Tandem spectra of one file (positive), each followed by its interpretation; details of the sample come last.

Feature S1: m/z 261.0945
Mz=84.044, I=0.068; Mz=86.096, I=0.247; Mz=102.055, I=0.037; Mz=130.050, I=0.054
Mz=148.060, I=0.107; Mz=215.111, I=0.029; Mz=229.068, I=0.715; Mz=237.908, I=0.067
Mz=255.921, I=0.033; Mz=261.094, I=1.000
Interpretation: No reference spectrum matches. Formula: undetermined. Neutral losses: CH4O to 229.068. By mass alone: 130.050 C5H8NO3+, 102.055 C4H8NO2+, 86.096 C5H12N+, 84.044 C4H6NO+. Commonly read as 86.096 (leucine or isoleucine immonium), though other structures fit. Elutes at 28 s.

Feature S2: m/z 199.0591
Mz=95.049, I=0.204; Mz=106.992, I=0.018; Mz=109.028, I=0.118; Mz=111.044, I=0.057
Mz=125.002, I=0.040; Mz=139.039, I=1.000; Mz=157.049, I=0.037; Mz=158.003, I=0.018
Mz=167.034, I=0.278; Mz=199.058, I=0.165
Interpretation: Tentative composition C7H12NaO5+. (p = 0.51). Elutes at 31 s.
Fragment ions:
- 95.049: C6H7O+
- 109.028: C6H5O2+
- 111.044: C6H7O2+
- 139.039: C7H7O3+
- 199.058: C7H12NaO5+ precursor

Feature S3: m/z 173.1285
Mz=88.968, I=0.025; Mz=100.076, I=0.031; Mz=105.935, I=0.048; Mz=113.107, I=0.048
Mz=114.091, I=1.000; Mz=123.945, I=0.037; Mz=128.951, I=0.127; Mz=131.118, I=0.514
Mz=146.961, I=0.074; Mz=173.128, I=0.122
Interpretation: [M+H]+ of C8H16N2O2, probably N-(4-acetamidobutyl)acetamide, CC(=O)NCCCCNC(C)=O. Class: Carboxylic acids and derivatives. (p = 0.75). Elutes at 32 s.
Possible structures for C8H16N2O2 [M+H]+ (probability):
- N-(4-acetamidobutyl)acetamide, CC(=O)NCCCCNC(C)=O 75%
- not listed 25%
Fragment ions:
- 113.107: C6H13N2+
- 114.091: C6H12NO+
- 131.118: C6H15N2O+
- 173.128: C8H17N2O2+ precursor

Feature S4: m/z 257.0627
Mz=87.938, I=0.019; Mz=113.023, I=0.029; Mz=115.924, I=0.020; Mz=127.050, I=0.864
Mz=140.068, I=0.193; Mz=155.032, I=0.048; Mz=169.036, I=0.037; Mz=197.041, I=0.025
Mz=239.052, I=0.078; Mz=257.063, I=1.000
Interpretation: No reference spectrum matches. Candidate ion formulas, none certain: C7H9N6O5+, score 0.17; C7H17N2O4S2+, score 0.10. By mass alone: 127.050 C5H7N2O2+. Elutes at 41 s.

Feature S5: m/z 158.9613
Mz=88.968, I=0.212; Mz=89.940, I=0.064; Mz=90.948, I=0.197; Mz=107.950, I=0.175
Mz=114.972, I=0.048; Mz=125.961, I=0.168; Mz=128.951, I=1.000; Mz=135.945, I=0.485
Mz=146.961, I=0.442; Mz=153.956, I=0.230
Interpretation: Reads as inorganic or metal-containing ion. (p = 0.80). Elutes at 46 s.

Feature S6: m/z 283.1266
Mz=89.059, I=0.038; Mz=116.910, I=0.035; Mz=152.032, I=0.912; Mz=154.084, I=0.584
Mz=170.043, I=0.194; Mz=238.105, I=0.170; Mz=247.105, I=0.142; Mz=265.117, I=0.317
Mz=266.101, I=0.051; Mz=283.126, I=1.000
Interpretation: Tentatively gamma-Glutamylleucine, CC(C)CC(NC(=O)CCC(N)C(=O)O)C(=O)O or a related isomer (C11H20N2O5, [M+Na]+). (p = 0.54). Elutes at 60 s.
Possible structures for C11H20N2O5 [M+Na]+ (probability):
- gamma-Glutamylleucine, CC(C)CC(NC(=O)CCC(N)C(=O)O)C(=O)O 15%
- gamma-Glu-Ile, CCC(C)C(NC(=O)CCC(N)C(=O)O)C(=O)O 5%
- not listed 80%
Fragment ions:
- 89.059: C4H9O2+
- 152.032: C5H7NNaO3+
- 154.084: C6H13NNaO2+
- 170.043: C5H9NNaO4+
- 238.105: C10H17NNaO4+
- 265.117: C11H18N2NaO4+
- 266.101: C11H17NNaO5+
- 283.126: C11H20N2NaO5+ precursor

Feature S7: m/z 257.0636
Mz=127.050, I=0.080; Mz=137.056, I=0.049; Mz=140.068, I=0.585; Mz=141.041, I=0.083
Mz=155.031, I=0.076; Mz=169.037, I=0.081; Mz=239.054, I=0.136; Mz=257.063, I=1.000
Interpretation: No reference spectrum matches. Formula: undetermined. Neutral losses: H2O to 239.054. By mass alone: 127.050 C5H7N2O2+. Elutes at 61 s.

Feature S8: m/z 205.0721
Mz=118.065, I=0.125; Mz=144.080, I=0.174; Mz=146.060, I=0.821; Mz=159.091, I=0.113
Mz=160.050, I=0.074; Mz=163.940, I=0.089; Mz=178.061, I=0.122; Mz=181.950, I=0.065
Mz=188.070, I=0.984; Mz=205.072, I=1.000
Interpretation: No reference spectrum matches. Formula: undetermined. Neutral losses: HCN to 178.061. By mass alone: 144.080 C10H10N+. Elutes at 62 s.

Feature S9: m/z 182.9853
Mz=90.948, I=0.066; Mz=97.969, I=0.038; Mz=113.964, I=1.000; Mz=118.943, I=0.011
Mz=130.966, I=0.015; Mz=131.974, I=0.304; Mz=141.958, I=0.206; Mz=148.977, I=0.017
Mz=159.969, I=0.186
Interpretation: Reads as inorganic or metal-containing ion. (p = 0.80). Elutes at 79 s.

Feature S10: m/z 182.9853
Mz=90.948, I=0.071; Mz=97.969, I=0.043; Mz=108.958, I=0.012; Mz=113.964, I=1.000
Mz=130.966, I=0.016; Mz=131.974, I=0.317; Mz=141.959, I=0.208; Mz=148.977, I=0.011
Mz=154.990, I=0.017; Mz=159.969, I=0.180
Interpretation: Reads as inorganic or metal-containing ion. (p = 0.80). Elutes at 110 s.

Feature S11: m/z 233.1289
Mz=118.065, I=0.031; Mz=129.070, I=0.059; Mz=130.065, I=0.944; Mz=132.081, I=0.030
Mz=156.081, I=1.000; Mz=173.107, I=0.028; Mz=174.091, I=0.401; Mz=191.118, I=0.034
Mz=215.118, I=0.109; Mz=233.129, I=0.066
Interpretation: Tentatively N-acetyl-l-tryptophanol, CC(=O)NC(CO)Cc1c[nH]c2ccccc12 (C13H16N2O2, [M+H]+). Class: Indoles and derivatives. (p = 0.62). Elutes at 153 s.
Possible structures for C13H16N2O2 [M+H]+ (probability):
- N-acetyl-l-tryptophanol, CC(=O)NC(CO)Cc1c[nH]c2ccccc12 62%
- not listed 38%
Fragment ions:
- 129.070: C10H9+
- 130.065: C9H8N+
- 156.081: C11H10N+
- 174.091: C11H12NO+
- 215.118: C13H15N2O+
- 233.129: C13H17N2O2+ precursor

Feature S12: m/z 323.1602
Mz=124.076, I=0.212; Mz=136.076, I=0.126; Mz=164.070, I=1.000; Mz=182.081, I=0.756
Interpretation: Tentative composition C16H23N2O5+. (p = 0.51). Elutes at 155 s.
Fragment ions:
- 124.076: C7H10NO+
- 136.076: C8H10NO+
- 164.070: C9H10NO2+
- 182.081: C9H12NO3+

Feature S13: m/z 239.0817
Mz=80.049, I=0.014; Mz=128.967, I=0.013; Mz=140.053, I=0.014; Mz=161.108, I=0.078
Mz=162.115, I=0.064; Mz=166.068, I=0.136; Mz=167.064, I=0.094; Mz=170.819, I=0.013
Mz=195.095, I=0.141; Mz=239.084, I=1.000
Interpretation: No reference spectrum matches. Formula: undetermined. By mass alone: 161.108 C10H13N2+, 80.049 C5H6N+. Elutes at 159 s.

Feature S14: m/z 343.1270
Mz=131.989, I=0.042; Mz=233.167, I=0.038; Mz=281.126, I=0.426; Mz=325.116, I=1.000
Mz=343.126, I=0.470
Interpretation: Ion C16H20N2NaO5+, likely [M+Na]+ of C16H20N2O5; structure open. Another ion of the same compound would help confirm this. (p = 0.84). Elutes at 170 s.
Fragment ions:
- 281.126: C15H18N2NaO2+
- 325.116: C16H18N2NaO4+
- 343.126: C16H20N2NaO5+ precursor

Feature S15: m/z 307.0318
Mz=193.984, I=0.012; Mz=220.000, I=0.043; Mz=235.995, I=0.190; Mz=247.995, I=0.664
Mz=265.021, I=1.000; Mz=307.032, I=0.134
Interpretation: Tentative composition C12H11N4O2S2+. (p = 0.54). Elutes at 176 s.
Fragment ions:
- 220.000: C9H6N3S2+
- 235.995: C9H6N3OS2+
- 247.995: C10H6N3OS2+
- 265.021: C10H9N4OS2+
- 307.032: C12H11N4O2S2+ precursor

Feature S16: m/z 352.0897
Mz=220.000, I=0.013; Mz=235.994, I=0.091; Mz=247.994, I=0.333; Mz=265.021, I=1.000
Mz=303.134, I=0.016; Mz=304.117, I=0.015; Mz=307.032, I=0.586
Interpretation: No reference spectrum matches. Formula: undetermined. Neutral losses: C2H7N to 307.032. Elutes at 176 s.

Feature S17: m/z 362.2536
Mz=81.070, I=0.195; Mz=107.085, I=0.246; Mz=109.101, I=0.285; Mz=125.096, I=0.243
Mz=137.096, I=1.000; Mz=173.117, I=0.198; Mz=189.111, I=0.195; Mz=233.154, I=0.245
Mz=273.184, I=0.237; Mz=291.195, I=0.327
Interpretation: Tentatively delta14-9-PhytoF, CCC(O)C=CC(O)C1CC(O)C(CCCCCCCC(=O)O)O1 or a related isomer (C18H32O6, [M+NH4]+). Class: Fatty Acyls. (p = 0.56). Elutes at 177 s.
Possible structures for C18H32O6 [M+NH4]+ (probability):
- delta14-9-PhytoF, CCC(O)C=CC(O)C1CC(O)C(CCCCCCCC(=O)O)O1 7%
- delta14-10-PhytoF, CCC(O)C=CC1OC(C(O)CCCCCCCC(=O)O)CC1O 5%
- FA 18:2+4O, CCC(O)C1CC(O)C(C=CC(O)CCCCCCCC(=O)O)O1 4%
- delta10-13-PhytoF, CCC1OC(C(O)C=CC(O)CCCCCCCC(=O)O)CC1O 3%
- not listed 81%
Fragment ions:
- 81.070: C6H9+
- 107.085: C8H11+
- 109.101: C8H13+
- 125.096: C8H13O+
- 137.096: C9H13O+
- 173.117: C9H17O3+
- 189.111: C9H17O4+
- 233.154: C15H21O2+
- 273.184: C18H25O2+
- 291.195: C18H27O3+

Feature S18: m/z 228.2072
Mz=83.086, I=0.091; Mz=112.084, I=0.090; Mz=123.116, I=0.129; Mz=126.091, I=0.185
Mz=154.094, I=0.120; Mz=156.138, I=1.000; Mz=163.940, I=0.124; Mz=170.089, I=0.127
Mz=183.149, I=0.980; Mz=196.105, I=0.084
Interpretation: Tentative composition C12H26N3O+. (p = 0.85). Elutes at 179 s.
Fragment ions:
- 83.086: C6H11+
- 123.116: C9H15+
- 126.091: C7H12NO+
- 156.138: C9H18NO+
- 183.149: C10H19N2O+

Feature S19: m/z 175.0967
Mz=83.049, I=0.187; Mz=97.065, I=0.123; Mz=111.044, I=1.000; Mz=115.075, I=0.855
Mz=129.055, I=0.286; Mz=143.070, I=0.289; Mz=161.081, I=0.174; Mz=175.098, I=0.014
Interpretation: [M+H]+ of C8H14O4, probably Dimethyl adipate, COC(=O)CCCCC(=O)OC. (p = 0.75). Elutes at 184 s.
Possible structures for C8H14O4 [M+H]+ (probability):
- Dimethyl adipate, COC(=O)CCCCC(=O)OC 75%
- not listed 25%
Fragment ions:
- 83.049: C5H7O+
- 97.065: C6H9O+
- 111.044: C6H7O2+
- 115.075: C6H11O2+
- 129.055: C6H9O3+
- 143.070: C7H11O3+
- 161.081: C7H13O4+
- 175.098: C8H15O4+ precursor

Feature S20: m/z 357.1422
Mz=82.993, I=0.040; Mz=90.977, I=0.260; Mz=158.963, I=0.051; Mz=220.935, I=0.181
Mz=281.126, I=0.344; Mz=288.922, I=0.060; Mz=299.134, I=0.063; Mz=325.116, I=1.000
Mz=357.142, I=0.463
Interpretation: Tentative composition C17H22N2NaO5+. (p = 0.50). Elutes at 186 s.
Fragment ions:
- 281.126: C15H18N2NaO2+
- 325.116: C16H18N2NaO4+
- 357.142: C17H22N2NaO5+ precursor

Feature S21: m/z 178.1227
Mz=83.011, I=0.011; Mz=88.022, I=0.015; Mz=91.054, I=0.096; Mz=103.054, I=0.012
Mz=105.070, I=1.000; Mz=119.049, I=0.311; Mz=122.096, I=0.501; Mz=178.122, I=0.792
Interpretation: [M+H]+ of C11H15NO, probably N-Phenethylpropionamide, CCC(=O)NCCc1ccccc1. Class: Benzene and substituted derivatives. (p = 0.77). Elutes at 186 s.
Possible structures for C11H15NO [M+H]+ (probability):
- N-Phenethylpropionamide, CCC(=O)NCCc1ccccc1 77%
- not listed 23%
Fragment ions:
- 91.054: C7H7+ benzyl/tropylium
- 105.070: C8H9+
- 119.049: C8H7O+
- 122.096: C8H12N+
- 178.122: C11H16NO+ precursor

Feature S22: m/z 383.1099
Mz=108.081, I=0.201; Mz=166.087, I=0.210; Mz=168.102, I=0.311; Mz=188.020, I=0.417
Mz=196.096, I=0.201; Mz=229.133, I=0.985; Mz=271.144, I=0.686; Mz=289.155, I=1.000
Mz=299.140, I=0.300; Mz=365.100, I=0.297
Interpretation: Ion C17H23N2O4S2+, likely [M+H]+ of C17H22N2O4S2; structure open. (p = 0.70). Elutes at 199 s.
Fragment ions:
- 108.081: C7H10N+
- 166.087: C9H12NO2+
- 168.102: C9H14NO2+
- 188.020: C7H10NOS2+
- 196.096: C10H14NO3+
- 229.133: C14H17N2O+
- 271.144: C16H19N2O2+
- 289.155: C16H21N2O3+
- 299.140: C17H19N2O3+
- 365.100: C17H21N2O3S2+

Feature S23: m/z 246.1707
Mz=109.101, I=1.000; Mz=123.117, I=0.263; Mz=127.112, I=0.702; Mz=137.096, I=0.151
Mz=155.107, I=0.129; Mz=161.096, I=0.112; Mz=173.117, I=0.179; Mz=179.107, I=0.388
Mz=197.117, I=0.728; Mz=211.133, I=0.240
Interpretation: Tentatively the lipid FA 11:2;O2 methyl ester (C12H20O4, [M+NH4]+). (p = 0.50). Elutes at 202 s.
Fragment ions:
- 109.101: C8H13+
- 123.117: C9H15+
- 127.112: C8H15O+
- 137.096: C9H13O+
- 155.107: C9H15O2+
- 161.096: C11H13O+
- 173.117: C9H17O3+
- 179.107: C11H15O2+
- 197.117: C11H17O3+
- 211.133: C12H19O3+

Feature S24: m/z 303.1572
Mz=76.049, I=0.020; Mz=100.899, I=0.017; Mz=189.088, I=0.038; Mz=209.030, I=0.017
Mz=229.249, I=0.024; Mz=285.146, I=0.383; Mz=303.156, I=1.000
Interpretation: Tentative composition C16H24NaO4+. (p = 0.87). Elutes at 213 s.
Fragment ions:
- 189.088: C10H14NaO2+
- 285.146: C16H22NaO3+
- 303.156: C16H24NaO4+ precursor

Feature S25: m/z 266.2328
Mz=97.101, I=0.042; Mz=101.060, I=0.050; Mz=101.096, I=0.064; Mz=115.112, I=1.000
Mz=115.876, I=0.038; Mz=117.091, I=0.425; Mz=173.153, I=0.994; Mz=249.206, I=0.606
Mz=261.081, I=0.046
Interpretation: [M+NH4]+ of C13H28O4, probably Tri(propylene glycol) butyl ether, CCCCOCC(C)OCC(C)OCC(C)O. Class: Organooxygen compounds. (p = 0.71). Elutes at 229 s.
Possible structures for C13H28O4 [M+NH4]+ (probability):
- Tri(propylene glycol) butyl ether, CCCCOCC(C)OCC(C)OCC(C)O 71%
- 3-[3-(3-butoxypropoxy)propoxy]propan-1-ol, CCCCOCCCOCCCOCCCO 8%
- not listed 21%
Fragment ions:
- 97.101: C7H13+
- 101.060: C5H9O2+
- 101.096: C6H13O+
- 115.112: C7H15O+
- 117.091: C6H13O2+
- 173.153: C10H21O2+
- 249.206: C13H29O4+

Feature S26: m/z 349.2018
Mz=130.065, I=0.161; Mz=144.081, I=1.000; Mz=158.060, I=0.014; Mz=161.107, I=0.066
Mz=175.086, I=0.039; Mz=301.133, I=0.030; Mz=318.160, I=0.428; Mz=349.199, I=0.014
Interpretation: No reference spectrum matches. Candidate ion formulas, none certain: C21H25N4O+, score 0.64. The first would be C21H24N4O as [M+H]+. Under C21H25N4O+: fragment formulas: 318.160 C20H20N3O+, 161.107 C10H13N2+, 144.081 C10H10N+, 130.065 C9H8N+. Neutral losses: CH5N to 318.160. Elutes at 233 s.

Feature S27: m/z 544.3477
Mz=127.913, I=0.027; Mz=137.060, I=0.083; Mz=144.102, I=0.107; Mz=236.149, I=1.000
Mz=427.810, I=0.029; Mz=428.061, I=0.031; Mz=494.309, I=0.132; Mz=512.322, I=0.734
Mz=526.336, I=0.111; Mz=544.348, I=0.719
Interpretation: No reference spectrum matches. Candidate ion formulas, none certain: C28H50NO9+, score 0.87. The first would be C28H49NO9 as [M+H]+. Under C28H50NO9+: assigned ions: 526.336 C28H48NO8+, 512.322 C27H46NO8+, 494.309 C27H44NO7+, 236.149 C10H22NO5+, 144.102 C7H14NO2+, 137.060 C8H9O2+. Neutral losses: H2O to 526.336, CH4O to 512.322. Elutes at 233 s.

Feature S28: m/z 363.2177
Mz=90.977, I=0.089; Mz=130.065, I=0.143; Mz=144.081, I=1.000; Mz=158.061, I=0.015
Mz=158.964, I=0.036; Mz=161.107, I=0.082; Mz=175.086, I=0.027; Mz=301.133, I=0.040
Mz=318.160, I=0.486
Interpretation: Tentative composition C22H27N4O+. (p = 0.58). Elutes at 234 s.
Fragment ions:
- 130.065: C9H8N+
- 144.081: C10H10N+
- 161.107: C10H13N2+
- 318.160: C20H20N3O+

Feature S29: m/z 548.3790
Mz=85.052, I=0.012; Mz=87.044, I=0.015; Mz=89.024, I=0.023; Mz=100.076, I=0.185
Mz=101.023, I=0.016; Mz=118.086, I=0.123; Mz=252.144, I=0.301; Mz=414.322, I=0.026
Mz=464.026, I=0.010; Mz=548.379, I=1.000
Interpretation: Tentative composition C28H54NO9+. (p = 0.59). Elutes at 236 s.
Fragment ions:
- 87.044: C4H7O2+
- 89.024: C3H5O3+
- 100.076: C5H10NO+
- 101.023: C4H5O3+
- 118.086: C5H12NO2+
- 252.144: C10H22NO6+
- 414.322: C23H44NO5+
- 548.379: C28H54NO9+ precursor

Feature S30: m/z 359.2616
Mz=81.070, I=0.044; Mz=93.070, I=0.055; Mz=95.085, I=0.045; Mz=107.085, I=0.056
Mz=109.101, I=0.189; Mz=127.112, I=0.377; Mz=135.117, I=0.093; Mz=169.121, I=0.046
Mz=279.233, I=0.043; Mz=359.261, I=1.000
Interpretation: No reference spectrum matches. Candidate ion formulas, none certain: C20H39O3S+, score 0.57. Under C20H39O3S+: fragment formulas: 279.233 C18H31O2+, 169.121 C10H17O2+, 135.117 C10H15+, 127.112 C8H15O+, 109.101 C8H13+, 107.085 C8H11+, 95.085 C7H11+, 93.070 C7H9+, 81.070 C6H9+. Elutes at 241 s.

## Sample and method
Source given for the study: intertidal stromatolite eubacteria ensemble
Acquired on: Q Exactive
Preparation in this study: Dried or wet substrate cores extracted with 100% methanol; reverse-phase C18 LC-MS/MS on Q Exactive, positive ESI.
Sample metadata: extract: methanol (100%); material: stromatolite substrate core; setting: Lower of pool; time: day 2; method: C18 reverse phase, positive ESI, Q Exactive; core depth: middle
Title: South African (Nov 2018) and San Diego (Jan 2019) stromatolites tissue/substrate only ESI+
